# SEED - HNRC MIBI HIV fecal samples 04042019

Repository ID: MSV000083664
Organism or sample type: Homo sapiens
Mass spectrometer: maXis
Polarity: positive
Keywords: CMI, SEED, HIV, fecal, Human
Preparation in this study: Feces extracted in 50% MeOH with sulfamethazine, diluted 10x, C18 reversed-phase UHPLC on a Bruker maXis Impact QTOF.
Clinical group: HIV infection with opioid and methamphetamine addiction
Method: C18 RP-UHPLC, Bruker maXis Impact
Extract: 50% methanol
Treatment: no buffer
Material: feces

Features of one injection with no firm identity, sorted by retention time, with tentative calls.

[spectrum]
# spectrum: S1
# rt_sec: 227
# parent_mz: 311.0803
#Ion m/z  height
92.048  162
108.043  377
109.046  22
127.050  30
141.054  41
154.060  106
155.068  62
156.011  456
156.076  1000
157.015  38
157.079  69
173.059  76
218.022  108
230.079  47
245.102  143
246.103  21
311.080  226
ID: [M+H]+ of C12H14N4O4S, probably Sulfadimethoxine, COc1cc(NS(=O)(=O)c2ccc(N)cc2)nc(OC)n1. Likely class: Benzene and substituted derivatives. Confidence 0.79.
Peak formulas, by exact mass: 92.048: C6H6N+ from *c1ccc(N)cc1; 108.043: C6H6NO+; 141.054: C7H9O3+; 154.060: C6H8N3O2+ from *Nc1cc(OC)nc(OC)n1; 156.011: C6H6NO2S+ from *S(=O)(=O)c1ccc(N)cc1; 156.076: C6H10N3O2+ from *Nc1cc(OC)nc(OC)n1; 218.022: C6H8N3O4S+ from *S(=O)(=O)Nc1cc(OC)nc(OC)n1; 245.102: C12H13N4O2+; 311.080: C12H15N4O4S+ (precursor)
Candidates for C12H14N4O4S [M+H]+, with the chance of each: Sulfadimethoxine, COc1cc(NS(=O)(=O)c2ccc(N)cc2)nc(OC)n1 (0.79); sulphamoprine, COc1cc(OC)nc(NS(=O)(=O)c2ccc(N)cc2)n1 (0.09); Sulfadoxine, COc1ncnc(NS(=O)(=O)c2ccc(N)cc2)c1OC (0.05); none of these (0.07)

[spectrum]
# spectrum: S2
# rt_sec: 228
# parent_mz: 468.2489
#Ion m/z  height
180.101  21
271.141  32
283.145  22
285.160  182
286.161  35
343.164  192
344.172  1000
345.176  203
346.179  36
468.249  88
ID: Tentative composition C26H34N3O5+. This scan alone may not settle the call. Confidence 0.76.
Peak formulas, by exact mass: 343.164: C19H23N2O4+; 344.172: C19H24N2O4+•; 468.249: C26H34N3O5+ (precursor)

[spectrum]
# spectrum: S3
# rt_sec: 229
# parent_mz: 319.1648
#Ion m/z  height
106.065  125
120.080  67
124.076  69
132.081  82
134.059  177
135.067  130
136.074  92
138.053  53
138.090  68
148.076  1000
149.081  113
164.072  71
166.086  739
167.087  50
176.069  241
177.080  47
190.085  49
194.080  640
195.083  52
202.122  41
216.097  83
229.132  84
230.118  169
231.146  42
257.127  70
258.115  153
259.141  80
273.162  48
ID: C17H23N2O4+; most likely C17H22N2O4 as [M+H]+. No structure assigned. Confidence 0.86.
Peak formulas, by exact mass: 106.065: C7H8N+; 120.080: C8H10N+; 124.076: C7H10NO+; 132.081: C9H10N+; 134.059: C8H8NO+; 135.067: C8H9NO+•; 138.090: C8H12NO+; 148.076: C9H10NO+; 166.086: C9H12NO2+; 176.069: C10H10NO2+; 190.085: C11H12NO2+; 194.080: C10H12NO3+; 202.122: C13H16NO+; 229.132: C14H17N2O+; 257.127: C15H17N2O2+

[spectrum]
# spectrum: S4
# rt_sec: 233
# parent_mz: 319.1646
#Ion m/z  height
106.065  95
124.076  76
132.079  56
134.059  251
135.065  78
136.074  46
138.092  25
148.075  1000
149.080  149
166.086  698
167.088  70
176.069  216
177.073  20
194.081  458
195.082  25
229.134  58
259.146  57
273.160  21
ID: C17H23N2O4+; most likely C17H22N2O4 as [M+H]+. No structure assigned. Confidence 0.88.
Peak formulas, by exact mass: 106.065: C7H8N+; 134.059: C8H8NO+; 148.075: C9H10NO+; 166.086: C9H12NO2+; 176.069: C10H10NO2+; 194.081: C10H12NO3+

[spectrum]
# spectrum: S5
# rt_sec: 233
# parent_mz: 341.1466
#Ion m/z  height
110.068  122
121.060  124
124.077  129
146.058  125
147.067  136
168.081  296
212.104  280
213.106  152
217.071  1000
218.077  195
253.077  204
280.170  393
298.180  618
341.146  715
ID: Tentative composition C17H22N2NaO4+. This scan alone may not settle the call. Confidence 0.74.
Peak formulas, by exact mass: 121.060: C3H9N2O3+; 146.058: C7H9NNaO+; 147.067: C9H9NO+•; 168.081: C12H10N+; 212.104: C12H15NNaO+; 217.071: C12H11NO3+•; 341.146: C17H22N2NaO4+ (precursor)

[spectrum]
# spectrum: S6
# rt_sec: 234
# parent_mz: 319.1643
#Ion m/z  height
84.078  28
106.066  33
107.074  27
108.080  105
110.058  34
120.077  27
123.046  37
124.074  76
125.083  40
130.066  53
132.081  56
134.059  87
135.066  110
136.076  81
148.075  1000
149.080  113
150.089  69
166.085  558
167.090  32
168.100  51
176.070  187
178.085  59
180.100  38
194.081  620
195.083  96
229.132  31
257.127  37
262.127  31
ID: C17H23N2O4+; most likely C17H22N2O4 as [M+H]+. No structure assigned. Confidence 0.86.
Peak formulas, by exact mass: 108.080: C7H10N+; 132.081: C9H10N+; 134.059: C8H8NO+; 148.075: C9H10NO+; 166.085: C9H12NO2+; 176.070: C10H10NO2+; 178.085: C10H12NO2+; 194.081: C10H12NO3+

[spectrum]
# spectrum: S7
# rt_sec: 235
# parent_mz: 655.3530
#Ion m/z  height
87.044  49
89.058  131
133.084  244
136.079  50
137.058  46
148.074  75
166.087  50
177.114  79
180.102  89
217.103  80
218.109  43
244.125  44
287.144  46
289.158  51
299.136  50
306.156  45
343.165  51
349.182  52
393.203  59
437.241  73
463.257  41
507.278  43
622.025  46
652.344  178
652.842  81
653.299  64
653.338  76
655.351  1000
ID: Tentative composition C30H55O15+. This scan alone may not settle the call.

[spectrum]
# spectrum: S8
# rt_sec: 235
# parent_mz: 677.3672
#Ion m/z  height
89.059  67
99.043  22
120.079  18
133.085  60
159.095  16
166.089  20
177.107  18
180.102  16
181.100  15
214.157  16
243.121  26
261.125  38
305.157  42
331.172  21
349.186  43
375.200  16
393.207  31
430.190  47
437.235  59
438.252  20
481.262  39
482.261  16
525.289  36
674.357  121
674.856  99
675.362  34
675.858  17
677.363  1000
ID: Small ions: 133.085 C6H13O3+, 99.043 C5H7O2+. Often a marker: 133.085 (polyethylene glycol unit); isomers are possible.

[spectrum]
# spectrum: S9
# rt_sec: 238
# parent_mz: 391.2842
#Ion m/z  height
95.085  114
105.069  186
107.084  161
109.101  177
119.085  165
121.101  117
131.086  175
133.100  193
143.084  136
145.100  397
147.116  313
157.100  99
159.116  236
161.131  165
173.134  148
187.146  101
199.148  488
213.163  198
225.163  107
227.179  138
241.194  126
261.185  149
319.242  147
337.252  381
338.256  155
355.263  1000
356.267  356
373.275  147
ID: Composition C24H39O4+; not identified further. Likely class: Steroids and steroid derivatives. Confidence 1.00.
Peak formulas, by exact mass: 95.085: C7H11+; 105.069: C8H9+; 107.084: C8H11+; 109.101: C8H13+; 119.085: C9H11+; 121.101: C9H13+; 131.086: C10H11+; 133.100: C10H13+; 143.084: C11H11+; 145.100: C11H13+; 147.116: C11H15+; 157.100: C12H13+; 159.116: C12H15+; 161.131: C12H17+; 199.148: C15H19+; 213.163: C16H21+; 241.194: C18H25+; 337.252: C24H33O+

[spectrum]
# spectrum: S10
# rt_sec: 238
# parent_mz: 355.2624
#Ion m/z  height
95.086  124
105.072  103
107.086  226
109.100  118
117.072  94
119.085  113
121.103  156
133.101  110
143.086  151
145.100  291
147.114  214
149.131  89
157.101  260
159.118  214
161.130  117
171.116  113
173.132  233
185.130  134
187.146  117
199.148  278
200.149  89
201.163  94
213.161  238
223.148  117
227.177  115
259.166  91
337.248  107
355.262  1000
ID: Composition C24H35O2+; not identified further.

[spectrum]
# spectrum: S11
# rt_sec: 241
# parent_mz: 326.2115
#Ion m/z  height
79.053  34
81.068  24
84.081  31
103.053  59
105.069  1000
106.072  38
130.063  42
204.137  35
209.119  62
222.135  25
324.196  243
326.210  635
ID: Tentative composition C21H28NO2+. Confidence 0.68.
Peak formulas, by exact mass: 103.053: C8H7+; 105.069: C8H9+; 326.210: C21H28NO2+ (precursor)

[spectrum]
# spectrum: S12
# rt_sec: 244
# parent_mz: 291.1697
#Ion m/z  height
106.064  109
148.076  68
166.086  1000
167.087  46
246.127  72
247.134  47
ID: Tentative composition C16H23N2O3+. Likely class: Benzene and substituted derivatives. Confidence 0.64.
Peak formulas, by exact mass: 106.064: C7H8N+; 148.076: C9H10NO+; 166.086: C9H12NO2+
Candidates for C16H22N2O3 [M+H]+, with the chance of each: 3-[N-(cyclohexylcarbamoyl)anilino]propanoic acid, O=C(O)CCN(C(=O)NC1CCCCC1)c1ccccc1 (0.07); 3-[N-(cyclopentylmethylcarbamoyl)anilino]propanoic acid, O=C(O)CCN(C(=O)NCC1CCCC1)c1ccccc1 (0.04); none of these (0.89)

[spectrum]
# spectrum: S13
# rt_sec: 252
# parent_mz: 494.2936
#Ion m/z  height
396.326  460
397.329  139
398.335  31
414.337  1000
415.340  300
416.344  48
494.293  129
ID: Tentative composition C27H44NO5S+. This scan alone may not settle the call.

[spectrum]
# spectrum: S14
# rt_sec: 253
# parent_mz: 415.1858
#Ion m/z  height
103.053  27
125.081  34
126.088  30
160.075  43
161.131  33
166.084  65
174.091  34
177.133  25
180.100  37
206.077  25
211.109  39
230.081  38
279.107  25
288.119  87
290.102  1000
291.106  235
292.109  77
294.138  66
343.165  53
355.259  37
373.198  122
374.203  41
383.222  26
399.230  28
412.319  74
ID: Tentative composition C22H27N2O6+. This scan alone may not settle the call.

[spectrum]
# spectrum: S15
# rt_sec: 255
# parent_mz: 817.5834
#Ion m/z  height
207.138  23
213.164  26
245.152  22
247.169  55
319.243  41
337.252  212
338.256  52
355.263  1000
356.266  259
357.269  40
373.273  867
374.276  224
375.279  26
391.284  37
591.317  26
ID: Composition C48H81O10+; not identified further.

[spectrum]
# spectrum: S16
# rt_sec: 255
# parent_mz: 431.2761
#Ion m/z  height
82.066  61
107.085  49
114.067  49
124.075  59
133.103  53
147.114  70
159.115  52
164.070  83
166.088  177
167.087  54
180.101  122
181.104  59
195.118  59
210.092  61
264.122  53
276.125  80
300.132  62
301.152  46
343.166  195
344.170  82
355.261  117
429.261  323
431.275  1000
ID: Small ions: 124.075 C7H10NO+, 107.085 C8H11+.

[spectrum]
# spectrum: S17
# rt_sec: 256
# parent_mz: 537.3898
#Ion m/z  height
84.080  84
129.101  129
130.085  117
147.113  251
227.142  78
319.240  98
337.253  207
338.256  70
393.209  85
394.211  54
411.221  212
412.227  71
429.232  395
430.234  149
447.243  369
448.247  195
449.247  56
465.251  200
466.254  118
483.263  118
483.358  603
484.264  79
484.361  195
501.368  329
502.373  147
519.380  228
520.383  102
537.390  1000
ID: C30H53N2O6+; most likely C30H52N2O6 as [M+H]+. No structure assigned.

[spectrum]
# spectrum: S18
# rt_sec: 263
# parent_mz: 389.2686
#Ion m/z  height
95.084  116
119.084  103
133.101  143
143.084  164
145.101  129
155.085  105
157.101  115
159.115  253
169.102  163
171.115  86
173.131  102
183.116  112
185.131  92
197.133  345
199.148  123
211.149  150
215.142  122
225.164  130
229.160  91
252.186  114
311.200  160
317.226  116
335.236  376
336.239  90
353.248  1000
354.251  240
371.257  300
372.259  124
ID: C24H37O4+; most likely C24H36O4 as [M+H]+. No structure assigned. Likely class: Steroids and steroid derivatives. Confidence 0.94.
Peak formulas, by exact mass: 95.084: C7H11+; 119.084: C9H11+; 133.101: C10H13+; 143.084: C11H11+; 145.101: C11H13+; 155.085: C12H11+; 157.101: C12H13+; 159.115: C12H15+; 173.131: C13H17+; 183.116: C14H15+; 185.131: C14H17+; 199.148: C15H19+; 215.142: C15H19O+; 252.186: C19H24+•; 311.200: C21H27O2+; 335.236: C24H31O+; 371.257: C24H35O3+

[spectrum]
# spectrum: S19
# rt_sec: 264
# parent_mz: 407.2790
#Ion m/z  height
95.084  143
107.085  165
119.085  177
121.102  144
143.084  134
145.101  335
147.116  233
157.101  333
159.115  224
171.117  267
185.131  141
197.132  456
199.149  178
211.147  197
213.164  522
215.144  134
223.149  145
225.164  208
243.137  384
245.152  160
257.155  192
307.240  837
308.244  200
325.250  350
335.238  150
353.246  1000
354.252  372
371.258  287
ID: [M+H]+ of C24H38O5, probably 3-alpha-7-beta-12-keto, CC(CCC(=O)O)C1CCC2C3C(O)CC4CC(O)CCC4(C)C3CC(=O)C12C. Confidence 0.78.
Peak formulas, by exact mass: 107.085: C8H11+; 119.085: C9H11+; 143.084: C11H11+; 145.101: C11H13+; 147.116: C11H15+; 157.101: C12H13+; 159.115: C12H15+; 171.117: C13H15+; 185.131: C14H17+; 197.132: C15H17+; 211.147: C16H19+; 213.164: C16H21+; 245.152: C16H21O2+; 307.240: C23H31+; 325.250: C23H33O+; 353.246: C24H33O2+
Candidates for C24H38O5 [M+H]+, with the chance of each: 3-alpha-7-beta-12-keto, CC(CCC(=O)O)C1CCC2C3C(O)CC4CC(O)CCC4(C)C3CC(=O)C12C (0.78); CC(CCC(=O)O)C1CC(=O)C2C3CCC4CC(O)CCC4(C)C3CC(O)C12C (0.03); none of these (0.19)
